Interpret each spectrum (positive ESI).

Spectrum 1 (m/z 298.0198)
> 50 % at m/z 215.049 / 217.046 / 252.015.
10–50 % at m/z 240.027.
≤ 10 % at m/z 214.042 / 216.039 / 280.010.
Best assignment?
Tentative composition C14H12Cl2NO2+. What was isolated is the M+2 isotope of that ion. It comes off at 1115 s.

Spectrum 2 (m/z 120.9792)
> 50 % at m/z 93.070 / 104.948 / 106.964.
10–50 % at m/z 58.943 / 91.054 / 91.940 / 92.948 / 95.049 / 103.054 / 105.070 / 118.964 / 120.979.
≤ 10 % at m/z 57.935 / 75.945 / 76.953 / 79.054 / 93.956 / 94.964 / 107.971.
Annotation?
Likely inorganic or metal-containing ion. It comes off at 1117 s.

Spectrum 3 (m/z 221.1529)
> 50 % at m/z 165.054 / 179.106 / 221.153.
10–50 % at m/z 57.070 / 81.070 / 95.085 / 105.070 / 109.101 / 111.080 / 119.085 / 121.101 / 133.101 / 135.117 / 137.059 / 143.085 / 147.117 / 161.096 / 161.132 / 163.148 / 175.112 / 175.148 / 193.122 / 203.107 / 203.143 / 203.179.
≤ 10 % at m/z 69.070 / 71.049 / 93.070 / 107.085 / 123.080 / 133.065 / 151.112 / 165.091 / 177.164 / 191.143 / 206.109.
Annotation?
Ion formula C14H21O2+; adduct and structure open. It comes off at 1118 s.
Peaks:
  m/z 221.153 C14H21O2+ precursor
  m/z 203.143 C14H19O+ (loss of H2O)
  m/z 193.122 C12H17O2+ (loss of C2H4)
  m/z 191.143 C13H19O+ (loss of CH2O)
  m/z 179.106 C11H15O2+ (loss of C3H6)
  m/z 177.164 C13H21+ (loss of CO2)
  m/z 175.148 C13H19+ (loss of CH2O2)
  m/z 175.112 C12H15O+ (loss of C2H6O)
  m/z 165.091 C10H13O2+ (loss of C4H8)
  m/z 163.148 C12H19+ (loss of C2H2O2)
  m/z 161.132 C12H17+ (loss of C2H4O2)
  m/z 161.096 C11H13O+ (loss of C3H8O)
  m/z 151.112 C10H15O+ (loss of C4H6O)
  m/z 147.117 C11H15+ (loss of C3H6O2)
  m/z 143.085 C11H11+ (loss of C3H10O2)
  m/z 137.059 C8H9O2+ (loss of C6H12)
  m/z 135.117 C10H15+ (loss of C4H6O2)
  m/z 133.101 C10H13+ (loss of C4H8O2)
  m/z 133.065 C9H9O+ (loss of C5H12O)
  m/z 123.080 C8H11O+ (loss of C6H10O)
  m/z 121.101 C9H13+
  m/z 119.085 C9H11+
  m/z 111.080 C7H11O+
  m/z 109.101 C8H13+
  m/z 107.085 C8H11+
  m/z 105.070 C8H9+
  m/z 95.085 C7H11+
  m/z 93.070 C7H9+
  m/z 81.070 C6H9+
  m/z 71.049 C4H7O+
  m/z 69.070 C5H9+
  m/z 57.070 C4H9+

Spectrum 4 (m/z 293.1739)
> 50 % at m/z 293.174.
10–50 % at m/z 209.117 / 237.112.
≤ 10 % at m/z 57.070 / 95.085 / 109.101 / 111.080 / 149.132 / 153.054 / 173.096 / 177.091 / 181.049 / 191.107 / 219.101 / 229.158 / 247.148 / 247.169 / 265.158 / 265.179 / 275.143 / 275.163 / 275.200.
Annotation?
Likely formula C17H24O4 ([M+H]+, ion C17H25O4+). It comes off at 1119 s.
Peaks:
  m/z 293.174 C17H25O4+ precursor
  m/z 275.163 C17H23O3+ (loss of H2O)
  m/z 265.179 C16H25O3+ (loss of CO)
  m/z 247.169 C16H23O2+ (loss of CH2O2)
  m/z 237.112 C13H17O4+ (loss of C4H8)
  m/z 229.158 C16H21O+ (loss of CH2O2 + H2O)
  m/z 219.101 C13H15O3+ (loss of C4H10O)
  m/z 209.117 C12H17O3+ (loss of C5H8O)
  m/z 191.107 C12H15O2+
  m/z 181.049 C9H9O4+
  m/z 177.091 C11H13O2+
  m/z 173.096 C12H13O+
  m/z 153.054 C8H9O3+
  m/z 149.132 C11H17+
  m/z 111.080 C7H11O+
  m/z 109.101 C8H13+
  m/z 95.085 C7H11+
  m/z 57.070 C4H9+

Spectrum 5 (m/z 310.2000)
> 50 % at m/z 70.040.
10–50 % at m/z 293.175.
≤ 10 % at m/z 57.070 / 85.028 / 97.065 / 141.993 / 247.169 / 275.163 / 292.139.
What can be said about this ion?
Tentative composition C17H28NO4+. This ion alone may not settle the call. It comes off at 1120 s.
Peaks:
  m/z 293.175 C17H25O4+ (loss of NH3)
  m/z 275.163 C17H23O3+ (loss of H2O + NH3)
  m/z 247.169 C16H23O2+ (loss of CH5NO2)
  m/z 97.065 C6H9O+
  m/z 85.028 C4H5O2+
  m/z 57.070 C4H9+

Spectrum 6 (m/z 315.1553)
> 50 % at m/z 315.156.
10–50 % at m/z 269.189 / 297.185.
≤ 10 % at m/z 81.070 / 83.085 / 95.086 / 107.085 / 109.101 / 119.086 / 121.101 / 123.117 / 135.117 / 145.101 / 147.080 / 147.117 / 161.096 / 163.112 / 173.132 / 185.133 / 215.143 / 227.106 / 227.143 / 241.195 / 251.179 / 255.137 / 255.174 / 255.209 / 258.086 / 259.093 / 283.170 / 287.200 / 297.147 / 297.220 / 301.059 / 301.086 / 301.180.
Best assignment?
Precursor loses C4H8 to 259.093. By mass alone: 173.132 C13H17+, 147.117 C11H15+, 145.101 C11H13+, 135.117 C10H15+, 123.117 C9H15+, 121.101 C9H13+, 119.086 C9H11+, 109.101 C8H13+, 107.085 C8H11+, 95.086 C7H11+, 83.085 C6H11+, 81.070 C6H9+. It comes off at 1120 s.

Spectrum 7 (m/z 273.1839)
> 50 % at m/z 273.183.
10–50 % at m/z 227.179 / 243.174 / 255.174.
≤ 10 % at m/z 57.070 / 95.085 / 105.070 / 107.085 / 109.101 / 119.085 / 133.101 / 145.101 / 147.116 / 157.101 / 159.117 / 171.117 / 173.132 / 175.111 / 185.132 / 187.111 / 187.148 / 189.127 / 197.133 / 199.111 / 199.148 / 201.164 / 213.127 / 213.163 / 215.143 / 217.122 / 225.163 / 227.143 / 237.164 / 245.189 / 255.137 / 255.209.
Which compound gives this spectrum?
Ion formula C18H25O2+; adduct and structure open. A better scan would help confirm this. It comes off at 1121 s.
Peaks:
  m/z 273.183 C18H25O2+ precursor
  m/z 255.174 C18H23O+ (loss of H2O)
  m/z 245.189 C17H25O+ (loss of CO)
  m/z 243.174 C17H23O+ (loss of CH2O)
  m/z 237.164 C18H21+ (loss of 2 H2O)
  m/z 227.179 C17H23+ (loss of CH2O2)
  m/z 227.143 C16H19O+ (loss of C2H6O)
  m/z 225.163 C17H21+ (loss of CH4O2)
  m/z 217.122 C14H17O2+ (loss of C4H8)
  m/z 215.143 C15H19O+ (loss of C3H6O)
  m/z 213.163 C16H21+ (loss of C2H4O2)
  m/z 213.127 C15H17O+ (loss of C3H8O)
  m/z 201.164 C15H21+ (loss of C3H4O2)
  m/z 199.148 C15H19+ (loss of C3H6O2)
  m/z 199.111 C14H15O+ (loss of C4H10O)
  m/z 197.133 C15H17+ (loss of C3H8O2)
  m/z 189.127 C13H17O+ (loss of C5H8O)
  m/z 187.148 C14H19+ (loss of C4H6O2)
  m/z 187.111 C13H15O+ (loss of C5H10O)
  m/z 185.132 C14H17+ (loss of C4H8O2)
  m/z 175.111 C12H15O+ (loss of C6H10O)
  m/z 173.132 C13H17+
  m/z 171.117 C13H15+
  m/z 159.117 C12H15+
  m/z 157.101 C12H13+
  m/z 147.116 C11H15+
  m/z 145.101 C11H13+
  m/z 133.101 C10H13+
  m/z 119.085 C9H11+
  m/z 109.101 C8H13+
  m/z 107.085 C8H11+
  m/z 105.070 C8H9+
  m/z 95.085 C7H11+
  m/z 57.070 C4H9+

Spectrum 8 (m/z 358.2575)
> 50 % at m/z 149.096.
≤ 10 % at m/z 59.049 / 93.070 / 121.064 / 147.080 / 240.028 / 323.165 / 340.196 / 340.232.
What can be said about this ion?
Tentative composition C19H36NO5+. A better scan would help confirm this. It comes off at 1121 s.
Peaks:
  m/z 149.096 C10H13O+
  m/z 147.080 C10H11O+
  m/z 121.064 C8H9O+
  m/z 93.070 C7H9+
  m/z 59.049 C3H7O+

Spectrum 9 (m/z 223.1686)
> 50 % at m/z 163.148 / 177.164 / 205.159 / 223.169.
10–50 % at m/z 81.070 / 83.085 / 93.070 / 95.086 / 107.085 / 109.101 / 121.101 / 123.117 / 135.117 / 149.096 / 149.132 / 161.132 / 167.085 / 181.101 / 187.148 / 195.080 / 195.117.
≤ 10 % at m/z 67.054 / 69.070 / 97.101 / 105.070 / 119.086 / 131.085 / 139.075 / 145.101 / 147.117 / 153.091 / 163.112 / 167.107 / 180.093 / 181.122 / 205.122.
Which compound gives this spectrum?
Likely formula C14H22O2 ([M+H]+, ion C14H23O2+). It comes off at 1122 s.
Peaks:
  m/z 223.169 C14H23O2+ precursor
  m/z 205.159 C14H21O+ (loss of H2O)
  m/z 187.148 C14H19+ (loss of 2 H2O)
  m/z 181.122 C11H17O2+ (loss of C3H6)
  m/z 177.164 C13H21+ (loss of CH2O2)
  m/z 167.107 C10H15O2+ (loss of C4H8)
  m/z 163.148 C12H19+ (loss of C2H4O2)
  m/z 163.112 C11H15O+ (loss of C3H8O)
  m/z 161.132 C12H17+ (loss of C2H6O2)
  m/z 153.091 C9H13O2+ (loss of C5H10)
  m/z 149.132 C11H17+ (loss of C3H6O2)
  m/z 149.096 C10H13O+ (loss of C4H10O)
  m/z 147.117 C11H15+ (loss of C3H8O2)
  m/z 145.101 C11H13+ (loss of C3H10O2)
  m/z 139.075 C8H11O2+ (loss of C6H12)
  m/z 135.117 C10H15+ (loss of C4H8O2)
  m/z 123.117 C9H15+
  m/z 121.101 C9H13+
  m/z 119.086 C9H11+
  m/z 109.101 C8H13+
  m/z 107.085 C8H11+
  m/z 105.070 C8H9+
  m/z 97.101 C7H13+
  m/z 95.086 C7H11+
  m/z 93.070 C7H9+
  m/z 83.085 C6H11+
  m/z 81.070 C6H9+
  m/z 69.070 C5H9+
  m/z 67.054 C5H7+

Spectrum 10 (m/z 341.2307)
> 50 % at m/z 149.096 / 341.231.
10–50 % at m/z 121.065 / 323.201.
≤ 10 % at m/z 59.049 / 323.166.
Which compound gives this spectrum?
Ranked ion formulas (unconfirmed): C19H33O5+ 0.75. If C19H33O5+: main product ions: 149.096 C10H13O+, 121.065 C8H9O+, 59.049 C3H7O+. It comes off at 1122 s.

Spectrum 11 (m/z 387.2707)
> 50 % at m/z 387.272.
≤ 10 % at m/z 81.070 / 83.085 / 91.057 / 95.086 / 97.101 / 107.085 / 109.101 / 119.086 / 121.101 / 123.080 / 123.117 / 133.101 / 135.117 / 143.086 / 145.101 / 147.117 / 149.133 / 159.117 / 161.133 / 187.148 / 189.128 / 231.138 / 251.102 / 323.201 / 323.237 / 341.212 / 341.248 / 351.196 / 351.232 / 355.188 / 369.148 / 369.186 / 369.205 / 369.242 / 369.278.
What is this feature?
Likely formula C19H40O6 ([M+Na]+, ion C19H40NaO6+). Class: Organooxygen compounds. This ion alone may not settle the call. It comes off at 1123 s.
Peaks:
  m/z 387.272 C19H40NaO6+ precursor
  m/z 189.128 C13H17O+
  m/z 187.148 C14H19+
  m/z 161.133 C12H17+
  m/z 159.117 C12H15+
  m/z 149.133 C11H17+
  m/z 147.117 C11H15+
  m/z 145.101 C11H13+
  m/z 143.086 C11H11+
  m/z 135.117 C10H15+
  m/z 133.101 C10H13+
  m/z 123.117 C9H15+
  m/z 123.080 C8H11O+
  m/z 121.101 C9H13+
  m/z 119.086 C9H11+
  m/z 109.101 C8H13+
  m/z 107.085 C8H11+
  m/z 97.101 C7H13+
  m/z 95.086 C7H11+
  m/z 83.085 C6H11+
  m/z 81.070 C6H9+

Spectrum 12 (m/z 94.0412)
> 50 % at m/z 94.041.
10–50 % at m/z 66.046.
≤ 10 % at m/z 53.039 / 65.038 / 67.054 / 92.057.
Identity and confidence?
Precursor loses CO to 66.046. By mass alone: 65.038 C5H5+, 53.039 C4H5+. It comes off at 1123 s.

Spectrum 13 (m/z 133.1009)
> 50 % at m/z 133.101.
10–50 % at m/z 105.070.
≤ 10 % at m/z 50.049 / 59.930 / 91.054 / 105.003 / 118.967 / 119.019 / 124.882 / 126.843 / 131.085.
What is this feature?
Tentative composition C10H13+. Possibly formed in the source. It comes off at 1124 s.
Peaks:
  m/z 133.101 C10H13+ precursor
  m/z 105.070 C8H9+ (loss of C2H4)
  m/z 91.054 C7H7+ (loss of C3H6)

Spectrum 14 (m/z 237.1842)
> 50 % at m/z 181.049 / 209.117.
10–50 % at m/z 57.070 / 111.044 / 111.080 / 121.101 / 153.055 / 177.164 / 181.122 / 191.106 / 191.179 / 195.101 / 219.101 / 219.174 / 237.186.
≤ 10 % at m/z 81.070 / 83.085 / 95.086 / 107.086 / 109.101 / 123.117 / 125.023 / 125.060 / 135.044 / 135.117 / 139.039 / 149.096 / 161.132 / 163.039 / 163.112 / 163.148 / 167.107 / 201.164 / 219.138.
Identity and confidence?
Likely formula C15H24O2 ([M+H]+, ion C15H25O2+). Some main peaks are unassigned, so the spectrum may be mixed. It comes off at 1124 s.

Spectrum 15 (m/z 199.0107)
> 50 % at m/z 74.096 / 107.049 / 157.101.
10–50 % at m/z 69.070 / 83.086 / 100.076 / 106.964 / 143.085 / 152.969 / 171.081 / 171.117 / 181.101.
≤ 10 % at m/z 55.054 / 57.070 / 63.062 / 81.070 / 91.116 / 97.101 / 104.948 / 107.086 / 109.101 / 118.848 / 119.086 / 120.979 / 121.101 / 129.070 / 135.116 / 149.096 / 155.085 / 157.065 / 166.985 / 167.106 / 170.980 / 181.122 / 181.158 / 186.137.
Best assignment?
Probably not a sample metabolite as such: nickel adduct ion, NiC4H13O5+. A better scan would help confirm this. It comes off at 1125 s.

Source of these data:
Instrument: Q Exactive HF
Material: river surface water
Setting: river, Luxembourg monitoring
Method: LC-HRMS Q Exactive HF, positive mode
Extract: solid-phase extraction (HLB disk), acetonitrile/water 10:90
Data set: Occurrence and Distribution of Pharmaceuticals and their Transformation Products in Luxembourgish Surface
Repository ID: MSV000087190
